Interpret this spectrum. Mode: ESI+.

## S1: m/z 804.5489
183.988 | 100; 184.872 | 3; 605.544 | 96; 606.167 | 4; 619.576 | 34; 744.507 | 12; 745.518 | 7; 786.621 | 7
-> Ion formula probably C46H79NO8P+. A better scan would help confirm this. Retention time: 2026 s.

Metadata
Sample origin: Homo sapiens
MS platform: LTQ Orbitrap Velos
Study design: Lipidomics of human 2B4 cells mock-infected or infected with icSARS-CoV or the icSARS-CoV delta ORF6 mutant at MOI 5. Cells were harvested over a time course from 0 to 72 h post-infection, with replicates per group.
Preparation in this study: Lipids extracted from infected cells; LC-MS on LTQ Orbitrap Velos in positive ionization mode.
Sample: strain: 2B4; treatment: mock infection; material: cells; dose: MOI 5; time: 72 h post-infection; method: lipidomics, positive ionization, LTQ Orbitrap Velos
Study: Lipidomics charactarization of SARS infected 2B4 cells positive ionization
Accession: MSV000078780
